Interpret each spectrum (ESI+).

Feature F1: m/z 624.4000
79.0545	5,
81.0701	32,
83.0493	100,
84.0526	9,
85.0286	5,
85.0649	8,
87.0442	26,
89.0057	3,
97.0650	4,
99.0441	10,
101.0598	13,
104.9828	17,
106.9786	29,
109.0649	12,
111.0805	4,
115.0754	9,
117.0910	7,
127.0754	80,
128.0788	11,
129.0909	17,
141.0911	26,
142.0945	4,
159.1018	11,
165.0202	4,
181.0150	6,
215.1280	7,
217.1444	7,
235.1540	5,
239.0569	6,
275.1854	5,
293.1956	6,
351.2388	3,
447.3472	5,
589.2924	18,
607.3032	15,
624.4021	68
Low-mass fragments fit 159.1018 C8H15O3+, 141.0911 C8H13O2+, 129.0909 C7H13O2+, 127.0754 C7H11O2+, 117.0910 C6H13O2+, 115.0754 C6H11O2+, 109.0649 C7H9O+, 101.0598 C5H9O2+, 99.0441 C5H7O2+, 87.0442 C4H7O2+, 85.0649 C5H9O+, 83.0493 C5H7O+, 81.0701 C6H9+. Elutes at 7.3 min.

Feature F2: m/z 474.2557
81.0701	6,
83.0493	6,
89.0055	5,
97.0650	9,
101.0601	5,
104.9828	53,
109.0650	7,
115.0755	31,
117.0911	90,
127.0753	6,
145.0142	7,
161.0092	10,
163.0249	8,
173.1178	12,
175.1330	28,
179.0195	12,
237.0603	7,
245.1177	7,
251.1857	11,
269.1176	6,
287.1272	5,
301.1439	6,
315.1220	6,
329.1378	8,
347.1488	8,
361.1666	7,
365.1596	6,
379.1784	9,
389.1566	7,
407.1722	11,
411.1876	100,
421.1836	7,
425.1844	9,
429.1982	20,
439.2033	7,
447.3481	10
Neutral losses: C2H7N to 429.1982. Low-mass fragments fit 173.1178 C9H17O3+, 127.0753 C7H11O2+, 117.0911 C6H13O2+, 115.0755 C6H11O2+, 109.0650 C7H9O+, 101.0601 C5H9O2+, 97.0650 C6H9O+, 83.0493 C5H7O+, 81.0701 C6H9+. Elutes at 7.4 min.

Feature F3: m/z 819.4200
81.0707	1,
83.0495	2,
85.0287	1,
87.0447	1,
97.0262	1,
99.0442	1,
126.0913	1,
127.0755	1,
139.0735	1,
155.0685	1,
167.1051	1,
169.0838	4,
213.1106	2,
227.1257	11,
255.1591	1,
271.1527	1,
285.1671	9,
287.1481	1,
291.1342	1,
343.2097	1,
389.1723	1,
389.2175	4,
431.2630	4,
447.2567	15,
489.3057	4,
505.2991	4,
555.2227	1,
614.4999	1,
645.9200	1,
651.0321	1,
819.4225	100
Low-mass fragments fit 127.0755 C7H11O2+, 99.0442 C5H7O2+, 83.0495 C5H7O+. Elutes at 7.7 min.

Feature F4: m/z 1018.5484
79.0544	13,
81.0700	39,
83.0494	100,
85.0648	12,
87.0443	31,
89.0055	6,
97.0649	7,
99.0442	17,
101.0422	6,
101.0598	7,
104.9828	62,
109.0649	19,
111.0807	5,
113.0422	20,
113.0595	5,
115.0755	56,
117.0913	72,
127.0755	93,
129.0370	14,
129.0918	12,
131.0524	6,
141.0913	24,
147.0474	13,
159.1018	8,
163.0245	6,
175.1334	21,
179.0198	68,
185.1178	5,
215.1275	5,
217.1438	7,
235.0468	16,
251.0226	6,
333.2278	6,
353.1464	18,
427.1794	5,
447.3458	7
Low-mass fragments fit 159.1018 C8H15O3+, 141.0913 C8H13O2+, 127.0755 C7H11O2+, 117.0913 C6H13O2+, 115.0755 C6H11O2+, 113.0595 C6H9O2+, 111.0807 C7H11O+, 109.0649 C7H9O+, 101.0598 C5H9O2+, 99.0442 C5H7O2+, 97.0649 C6H9O+, 87.0443 C4H7O2+, 85.0648 C5H9O+, 83.0494 C5H7O+, 81.0700 C6H9+, 79.0544 C6H7+. Elutes at 8.9 min.

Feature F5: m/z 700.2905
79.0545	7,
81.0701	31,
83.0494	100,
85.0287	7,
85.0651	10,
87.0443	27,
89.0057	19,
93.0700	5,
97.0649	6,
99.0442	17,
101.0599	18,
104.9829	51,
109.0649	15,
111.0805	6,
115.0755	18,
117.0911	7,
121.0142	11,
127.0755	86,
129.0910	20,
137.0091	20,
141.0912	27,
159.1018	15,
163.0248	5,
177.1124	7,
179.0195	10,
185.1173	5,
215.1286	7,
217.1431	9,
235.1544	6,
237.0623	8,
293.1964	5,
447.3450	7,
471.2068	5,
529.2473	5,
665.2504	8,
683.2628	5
Low-mass fragments fit 159.1018 C8H15O3+, 141.0912 C8H13O2+, 129.0910 C7H13O2+, 127.0755 C7H11O2+, 117.0911 C6H13O2+, 115.0755 C6H11O2+, 111.0805 C7H11O+, 109.0649 C7H9O+, 101.0599 C5H9O2+, 99.0442 C5H7O2+, 97.0649 C6H9O+, 87.0443 C4H7O2+, 85.0651 C5H9O+, 85.0287 C4H5O2+, 83.0494 C5H7O+, 81.0701 C6H9+, 79.0545 C6H7+. Elutes at 8.9 min.

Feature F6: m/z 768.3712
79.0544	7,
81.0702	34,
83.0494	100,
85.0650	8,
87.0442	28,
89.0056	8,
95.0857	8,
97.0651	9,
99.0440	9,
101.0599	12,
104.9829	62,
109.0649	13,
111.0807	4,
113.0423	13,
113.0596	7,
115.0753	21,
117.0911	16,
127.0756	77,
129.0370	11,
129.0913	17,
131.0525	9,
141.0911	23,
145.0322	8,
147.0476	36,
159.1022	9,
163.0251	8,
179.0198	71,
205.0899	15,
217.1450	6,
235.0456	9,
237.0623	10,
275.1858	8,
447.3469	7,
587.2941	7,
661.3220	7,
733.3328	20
Neutral losses: H2O + NH3 to 733.3328. Low-mass fragments fit 159.1022 C8H15O3+, 141.0911 C8H13O2+, 129.0913 C7H13O2+, 127.0756 C7H11O2+, 117.0911 C6H13O2+, 115.0753 C6H11O2+, 113.0596 C6H9O2+, 109.0649 C7H9O+, 101.0599 C5H9O2+, 99.0440 C5H7O2+, 97.0651 C6H9O+, 95.0857 C7H11+, 87.0442 C4H7O2+, 85.0650 C5H9O+, 83.0494 C5H7O+, 81.0702 C6H9+, 79.0544 C6H7+. Elutes at 8.3 min.

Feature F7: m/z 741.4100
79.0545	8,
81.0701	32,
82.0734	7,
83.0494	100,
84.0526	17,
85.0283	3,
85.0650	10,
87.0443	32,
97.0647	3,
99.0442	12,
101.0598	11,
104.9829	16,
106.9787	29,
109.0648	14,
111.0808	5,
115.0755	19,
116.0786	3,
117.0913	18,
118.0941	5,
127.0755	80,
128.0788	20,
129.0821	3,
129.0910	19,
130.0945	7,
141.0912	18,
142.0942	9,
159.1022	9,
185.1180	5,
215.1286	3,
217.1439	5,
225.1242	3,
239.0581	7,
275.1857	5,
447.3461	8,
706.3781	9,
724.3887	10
Low-mass fragments fit 159.1022 C8H15O3+, 141.0912 C8H13O2+, 129.0910 C7H13O2+, 127.0755 C7H11O2+, 117.0913 C6H13O2+, 115.0755 C6H11O2+, 111.0808 C7H11O+, 109.0648 C7H9O+, 101.0598 C5H9O2+, 99.0442 C5H7O2+, 87.0443 C4H7O2+, 85.0650 C5H9O+, 83.0494 C5H7O+, 81.0701 C6H9+, 79.0545 C6H7+. Elutes at 8.6 min.

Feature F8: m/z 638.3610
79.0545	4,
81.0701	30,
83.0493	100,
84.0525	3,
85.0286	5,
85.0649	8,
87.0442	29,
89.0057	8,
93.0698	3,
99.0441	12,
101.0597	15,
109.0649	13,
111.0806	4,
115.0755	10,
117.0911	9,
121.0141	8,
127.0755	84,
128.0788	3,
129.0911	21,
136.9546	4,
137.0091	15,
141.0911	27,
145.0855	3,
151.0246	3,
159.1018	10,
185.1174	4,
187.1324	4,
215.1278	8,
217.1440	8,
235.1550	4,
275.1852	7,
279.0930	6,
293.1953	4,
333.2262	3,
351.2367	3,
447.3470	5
Low-mass fragments fit 159.1018 C8H15O3+, 141.0911 C8H13O2+, 129.0911 C7H13O2+, 127.0755 C7H11O2+, 117.0911 C6H13O2+, 115.0755 C6H11O2+, 109.0649 C7H9O+, 101.0597 C5H9O2+, 99.0441 C5H7O2+, 87.0442 C4H7O2+, 85.0649 C5H9O+, 85.0286 C4H5O2+, 83.0493 C5H7O+, 81.0701 C6H9+. Elutes at 8.4 min.

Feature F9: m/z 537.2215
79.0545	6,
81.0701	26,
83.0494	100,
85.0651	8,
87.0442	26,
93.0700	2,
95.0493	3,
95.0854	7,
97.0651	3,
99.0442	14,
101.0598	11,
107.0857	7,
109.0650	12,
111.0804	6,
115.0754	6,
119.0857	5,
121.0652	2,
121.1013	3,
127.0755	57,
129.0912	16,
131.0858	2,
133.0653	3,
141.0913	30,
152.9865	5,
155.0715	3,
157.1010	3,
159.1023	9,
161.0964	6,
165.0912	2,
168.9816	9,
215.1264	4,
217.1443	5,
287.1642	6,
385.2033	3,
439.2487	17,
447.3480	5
Low-mass fragments fit 141.0913 C8H13O2+, 129.0912 C7H13O2+, 127.0755 C7H11O2+, 119.0857 C9H11+, 115.0754 C6H11O2+, 111.0804 C7H11O+, 109.0650 C7H9O+, 107.0857 C8H11+, 101.0598 C5H9O2+, 99.0442 C5H7O2+, 95.0854 C7H11+, 87.0442 C4H7O2+, 85.0651 C5H9O+, 83.0494 C5H7O+, 81.0701 C6H9+, 79.0545 C6H7+. Formula candidates: C27H34N2NaO8+ (score 0.19, explains 91%). Elutes at 8.0 min.

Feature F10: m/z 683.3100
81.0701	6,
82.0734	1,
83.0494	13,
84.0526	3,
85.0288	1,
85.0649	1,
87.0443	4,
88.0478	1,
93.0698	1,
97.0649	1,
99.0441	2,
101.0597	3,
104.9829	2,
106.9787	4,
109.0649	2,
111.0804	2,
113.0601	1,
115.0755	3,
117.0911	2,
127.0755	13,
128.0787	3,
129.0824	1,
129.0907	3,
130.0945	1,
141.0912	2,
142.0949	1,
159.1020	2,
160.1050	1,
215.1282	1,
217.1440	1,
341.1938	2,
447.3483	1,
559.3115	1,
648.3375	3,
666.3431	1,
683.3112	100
Low-mass fragments fit 159.1020 C8H15O3+, 141.0912 C8H13O2+, 129.0907 C7H13O2+, 127.0755 C7H11O2+, 117.0911 C6H13O2+, 115.0755 C6H11O2+, 111.0804 C7H11O+, 109.0649 C7H9O+, 101.0597 C5H9O2+, 99.0441 C5H7O2+, 87.0443 C4H7O2+, 85.0649 C5H9O+, 83.0494 C5H7O+, 81.0701 C6H9+. Elutes at 8.2 min.

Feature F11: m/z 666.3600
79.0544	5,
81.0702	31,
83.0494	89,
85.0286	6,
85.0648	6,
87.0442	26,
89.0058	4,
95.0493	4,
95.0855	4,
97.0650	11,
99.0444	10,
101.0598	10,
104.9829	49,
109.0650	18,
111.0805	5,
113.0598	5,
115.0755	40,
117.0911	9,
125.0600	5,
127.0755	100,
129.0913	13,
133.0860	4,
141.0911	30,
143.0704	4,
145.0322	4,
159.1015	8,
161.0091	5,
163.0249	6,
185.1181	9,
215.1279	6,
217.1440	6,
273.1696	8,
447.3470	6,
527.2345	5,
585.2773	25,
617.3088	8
Low-mass fragments fit 159.1015 C8H15O3+, 141.0911 C8H13O2+, 129.0913 C7H13O2+, 127.0755 C7H11O2+, 125.0600 C7H9O2+, 117.0911 C6H13O2+, 115.0755 C6H11O2+, 109.0650 C7H9O+, 101.0598 C5H9O2+, 99.0444 C5H7O2+, 97.0650 C6H9O+, 87.0442 C4H7O2+, 85.0648 C5H9O+, 85.0286 C4H5O2+, 83.0494 C5H7O+, 81.0702 C6H9+, 79.0544 C6H7+. Elutes at 8.7 min.

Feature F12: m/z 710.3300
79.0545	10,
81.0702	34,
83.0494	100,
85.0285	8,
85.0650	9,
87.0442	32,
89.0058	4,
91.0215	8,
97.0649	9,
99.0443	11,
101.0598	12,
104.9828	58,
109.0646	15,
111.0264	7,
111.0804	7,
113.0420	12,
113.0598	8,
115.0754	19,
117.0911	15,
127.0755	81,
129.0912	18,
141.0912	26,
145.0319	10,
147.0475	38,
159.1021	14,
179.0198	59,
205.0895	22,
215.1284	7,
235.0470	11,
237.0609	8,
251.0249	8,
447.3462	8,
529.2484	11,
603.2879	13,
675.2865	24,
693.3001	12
Low-mass fragments fit 159.1021 C8H15O3+, 141.0912 C8H13O2+, 129.0912 C7H13O2+, 127.0755 C7H11O2+, 117.0911 C6H13O2+, 115.0754 C6H11O2+, 113.0598 C6H9O2+, 111.0804 C7H11O+, 109.0646 C7H9O+, 101.0598 C5H9O2+, 99.0443 C5H7O2+, 97.0649 C6H9O+, 87.0442 C4H7O2+, 85.0650 C5H9O+, 85.0285 C4H5O2+, 83.0494 C5H7O+, 81.0702 C6H9+, 79.0545 C6H7+. Formula candidates: C38H52N3O6S2+ (score 0.30, explains 92%). Elutes at 7.7 min.

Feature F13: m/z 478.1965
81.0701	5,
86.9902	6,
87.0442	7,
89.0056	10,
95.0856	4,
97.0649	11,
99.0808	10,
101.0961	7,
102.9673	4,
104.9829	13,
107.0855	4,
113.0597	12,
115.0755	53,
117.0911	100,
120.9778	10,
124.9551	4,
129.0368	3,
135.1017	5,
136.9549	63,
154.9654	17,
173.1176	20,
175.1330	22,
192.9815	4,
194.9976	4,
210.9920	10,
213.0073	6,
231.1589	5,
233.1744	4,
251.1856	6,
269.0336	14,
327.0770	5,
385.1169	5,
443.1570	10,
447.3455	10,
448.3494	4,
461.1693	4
Low-mass fragments fit 173.1176 C9H17O3+, 135.1017 C6H15O3+, 117.0911 C6H13O2+, 115.0755 C6H11O2+, 113.0597 C6H9O2+, 101.0961 C6H13O+, 99.0808 C6H11O+, 97.0649 C6H9O+, 87.0442 C4H7O2+. Elutes at 8.2 min.

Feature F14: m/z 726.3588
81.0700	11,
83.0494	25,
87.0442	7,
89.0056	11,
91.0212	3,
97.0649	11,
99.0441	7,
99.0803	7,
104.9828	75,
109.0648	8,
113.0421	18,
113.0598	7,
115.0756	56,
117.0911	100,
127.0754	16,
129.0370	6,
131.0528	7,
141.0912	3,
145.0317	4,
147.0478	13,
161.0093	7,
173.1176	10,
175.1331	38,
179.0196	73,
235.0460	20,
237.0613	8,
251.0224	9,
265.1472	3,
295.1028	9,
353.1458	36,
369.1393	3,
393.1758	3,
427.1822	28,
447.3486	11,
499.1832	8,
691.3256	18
Low-mass fragments fit 173.1176 C9H17O3+, 127.0754 C7H11O2+, 117.0911 C6H13O2+, 115.0756 C6H11O2+, 113.0598 C6H9O2+, 109.0648 C7H9O+, 99.0803 C6H11O+, 99.0441 C5H7O2+, 97.0649 C6H9O+, 87.0442 C4H7O2+, 83.0494 C5H7O+, 81.0700 C6H9+. Elutes at 8.1 min.

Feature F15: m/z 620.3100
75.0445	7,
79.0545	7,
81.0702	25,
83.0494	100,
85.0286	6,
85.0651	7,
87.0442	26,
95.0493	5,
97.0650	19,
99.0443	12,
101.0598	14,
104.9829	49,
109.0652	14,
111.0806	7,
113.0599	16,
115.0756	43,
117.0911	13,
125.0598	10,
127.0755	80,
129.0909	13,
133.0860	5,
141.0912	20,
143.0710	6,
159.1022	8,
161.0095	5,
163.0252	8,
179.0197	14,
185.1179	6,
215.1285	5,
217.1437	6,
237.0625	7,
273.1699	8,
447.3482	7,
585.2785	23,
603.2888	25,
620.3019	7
Low-mass fragments fit 159.1022 C8H15O3+, 141.0912 C8H13O2+, 133.0860 C6H13O3+, 129.0909 C7H13O2+, 127.0755 C7H11O2+, 125.0598 C7H9O2+, 117.0911 C6H13O2+, 115.0756 C6H11O2+, 113.0599 C6H9O2+, 111.0806 C7H11O+, 109.0652 C7H9O+, 101.0598 C5H9O2+, 99.0443 C5H7O2+, 97.0650 C6H9O+, 87.0442 C4H7O2+, 85.0651 C5H9O+, 85.0286 C4H5O2+, 83.0494 C5H7O+, 81.0702 C6H9+, 79.0545 C6H7+, 75.0445 C3H7O2+. Elutes at 7.6 min.

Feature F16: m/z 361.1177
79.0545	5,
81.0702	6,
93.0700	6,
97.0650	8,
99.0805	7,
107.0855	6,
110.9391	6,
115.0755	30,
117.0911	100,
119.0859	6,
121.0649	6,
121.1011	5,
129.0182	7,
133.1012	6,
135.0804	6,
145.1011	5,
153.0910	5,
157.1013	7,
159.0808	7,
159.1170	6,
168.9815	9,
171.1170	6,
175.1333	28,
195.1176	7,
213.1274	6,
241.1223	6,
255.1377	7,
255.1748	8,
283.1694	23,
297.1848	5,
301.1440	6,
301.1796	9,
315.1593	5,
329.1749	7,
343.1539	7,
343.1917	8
Low-mass fragments fit 171.1170 C13H15+, 159.1170 C12H15+, 157.1013 C12H13+, 145.1011 C11H13+, 135.0804 C9H11O+, 133.1012 C10H13+, 129.0182 C5H5O4+, 121.1011 C9H13+, 121.0649 C8H9O+, 119.0859 C9H11+, 117.0911 C6H13O2+, 115.0755 C6H11O2+, 107.0855 C8H11+, 99.0805 C6H11O+, 97.0650 C6H9O+, 93.0700 C7H9+, 81.0702 C6H9+, 79.0545 C6H7+. Elutes at 8.2 min.

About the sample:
Source given for the study: environmental samples
Mass spectrometer: Q Exactive
This injection: material: reef seawater dissolved organic matter (PPL extract); extract: solid-phase extraction (PPL); setting: coral reef, Moorea
Dataset: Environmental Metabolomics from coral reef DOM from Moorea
